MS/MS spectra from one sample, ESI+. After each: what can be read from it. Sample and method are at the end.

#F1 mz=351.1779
69.034	2	C4H5O+
71.049	1	C4H7O+
81.070	2	C6H9+
93.069	3	C7H9+
95.049	2	C6H7O+
95.086	1	C7H11+
99.044	4	C5H7O2+
107.086	3	C8H11+
109.065	1	C7H9O+
119.085	1	C9H11+
121.064	2	C8H9O+
121.101	1	C9H13+
123.080	3	C8H11O+
125.096	2	C8H13O+
135.080	2	C9H11O+
137.096	2	C9H13O+
139.075	3	C8H11O2+
159.081	1	C11H11O+
165.091	2	C10H13O2+
181.123	2	C11H17O2+
209.079	1
209.117	2	C12H17O3+
235.094	7	C11H16NaO4+
293.140	2
293.172	7	C15H26NaO4+ loss of C2H2O2
333.167	5	C17H26NaO5+ loss of H2O
333.204	5
351.177	100	C17H28NaO6+ precursor
ID: Ion C17H28NaO6+, likely [M+Na]+ of C17H28O6; structure open. This scan alone may not settle the call. (p = 0.75). Eluted at 207 s.

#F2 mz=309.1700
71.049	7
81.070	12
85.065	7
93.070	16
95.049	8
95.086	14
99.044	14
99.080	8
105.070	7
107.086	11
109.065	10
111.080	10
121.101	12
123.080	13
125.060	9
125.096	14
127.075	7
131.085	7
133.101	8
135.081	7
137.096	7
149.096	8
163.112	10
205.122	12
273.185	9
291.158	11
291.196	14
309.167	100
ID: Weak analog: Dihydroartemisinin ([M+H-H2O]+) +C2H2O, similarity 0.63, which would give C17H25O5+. Formula candidates: C17H25O5+ (90% of fragment height). If C17H25O5+: main product ions: 291.158 C17H23O4+, 205.122 C13H17O2+, 163.112 C11H15O+, 149.096 C10H13O+, 137.096 C9H13O+, 135.081 C9H11O+, 133.101 C10H13+, 131.085 C10H11+, 127.075 C7H11O2+, 125.096 C8H13O+, 125.060 C7H9O2+, 123.080 C8H11O+, 121.101 C9H13+, 111.080 C7H11O+, 109.065 C7H9O+, 107.086 C8H11+, 105.070 C8H9+, 99.080 C6H11O+, 99.044 C5H7O2+, 95.086 C7H11+, 95.049 C6H7O+, 93.070 C7H9+, 85.065 C5H9O+, 81.070 C6H9+, 71.049 C4H7O+. Losses from the precursor: C6H10O4 to 163.112. Eluted at 206 s.

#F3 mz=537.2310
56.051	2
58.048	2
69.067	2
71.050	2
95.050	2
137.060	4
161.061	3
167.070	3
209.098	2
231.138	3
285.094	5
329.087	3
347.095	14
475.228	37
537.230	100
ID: Ion C25H38NaO11+, likely [M+Na]+ of C25H38O11; structure open. Eluted at 208 s.

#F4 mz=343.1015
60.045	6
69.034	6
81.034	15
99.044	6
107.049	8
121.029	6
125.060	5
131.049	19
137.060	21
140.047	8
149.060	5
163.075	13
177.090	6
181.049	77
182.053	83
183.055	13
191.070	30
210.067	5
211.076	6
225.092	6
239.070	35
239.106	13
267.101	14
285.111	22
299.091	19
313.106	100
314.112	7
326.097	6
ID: The ion is C15H19O9+. This scan alone may not settle the call. Much of the strong signal is not assigned to this ion. Eluted at 200 s.

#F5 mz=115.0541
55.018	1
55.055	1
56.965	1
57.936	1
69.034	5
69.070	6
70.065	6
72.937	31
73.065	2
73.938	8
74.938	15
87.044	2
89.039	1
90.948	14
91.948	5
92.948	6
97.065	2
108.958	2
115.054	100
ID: No annotation. Eluted at 199 s.

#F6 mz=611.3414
66.933	6
86.890	8
166.086	14	C9H12NO2+
282.986	7
337.663	8
345.180	100	C19H25N2O4+
413.491	7
470.264	39	C26H36N3O5+
524.083	8
611.340	87	C33H47N4O7+ precursor
ID: Ion C33H47N4O7+, likely [M+H]+ of C33H46N4O7; structure open. Class: Tetrapyrroles and derivatives. (p = 0.81). Eluted at 207 s.
Candidates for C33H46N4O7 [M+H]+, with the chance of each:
0.09 CCC1C(C=C2NC(Cc3[nH]c(CC4NC(=O)C(C(C)O)=C4C)c(C)c3CCC(=O)O)=C(CCC(=O)O)C2C)NC(=O)C1C
0.07 CCC1C(CC2=NC(Cc3[nH]c(CC4NC(=O)C(CCO)=C4C)c(C)c3CCC(=O)O)C(CCC(=O)O)=C2C)NC(=O)C1C (in silico)
0.04 CCC1=C(C)C(Cc2[nH]c(Cc3[nH]c(CC4NC(=O)C(C)C4CCO)c(C)c3CCC(=O)O)c(CCC(=O)O)c2C)NC1=O (in silico)
0.80 something else

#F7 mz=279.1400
81.070	6	C6H9+
93.070	5	C7H9+
95.086	5	C7H11+
105.070	6	C8H9+
107.049	72	C7H7O+
107.085	6	C8H11+
108.053	7
109.065	7	C7H9O+
111.080	6	C7H11O+
124.087	7
125.096	6	C8H13O+
133.065	20	C9H9O+
135.080	10	C9H11O+
157.065	5	C11H9O+
159.081	7	C11H11O+
175.112	5	C12H15O+
185.096	29	C13H13O+ loss of C6H6O
204.043	14
211.076	8	C14H11O2+ loss of C5H8
223.076	20	C15H11O2+ loss of C4H8
225.091	6	C15H13O2+ loss of C4H6
237.091	25	C16H13O2+ loss of C3H6
247.064	8
251.110	8
258.083	13
261.127	19	C19H17O+ loss of H2O
261.150	5
279.138	100	C19H19O2+ precursor
ID: Best ion formula, uncertain: C19H19O2+. (p = 0.79). Eluted at 203 s.

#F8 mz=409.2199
69.034	1	C4H5O+
71.049	2	C4H7O+
81.070	1	C6H9+
93.070	2	C7H9+
95.086	2	C7H11+
97.065	2	C6H9O+
99.044	5	C5H7O2+
107.050	2	C7H7O+
107.085	2	C8H11+
109.065	2	C7H9O+
111.080	2	C7H11O+
121.101	2	C9H13+
123.044	1	C7H7O2+
123.081	2	C8H11O+
125.060	1	C7H9O2+
125.096	2	C8H13O+
127.075	1	C7H11O2+
127.112	2	C8H15O+
135.081	2	C9H11O+
141.091	1	C8H13O2+
145.101	2	C11H13+
149.097	2	C10H13O+
163.113	2
167.108	1
205.123	1
257.044	1
391.212	9
409.220	100	C20H34NaO7+ precursor
ID: Best ion formula, uncertain: C20H34NaO7+. This scan alone may not settle the call. (p = 0.85). Eluted at 202 s.
Candidates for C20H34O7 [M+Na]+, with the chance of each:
0.11 Rhodojaponin VI, CC1(O)CC23CC(O)C4(O)C(C(O)C(O)C4(C)C)C(C)(O)C2CCC1C3O
0.04 Kalmitoxin I, CC1(O)CC23C(O)C1CCC2C(C)(O)C1CC(O)C(C)(C)C1(O)C(O)C3O
0.03 CC1(O)CC2(O)CC(O)C3(O)C(C(O)C(O)C3(C)C)C(C)(O)C3CCC1C32
0.82 something else

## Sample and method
Organism or sample type: Homo sapiens
MS platform: Q Exactive
Time: visit 2
Treatment: sleep restriction/sleep loss
Method: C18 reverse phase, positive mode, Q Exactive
Extract: ethanol-water (9:1)
Material: stool
Dataset: ONR Primary - Stool
Keywords: metabolomics, GNPS, Humans, Sleep
MassIVE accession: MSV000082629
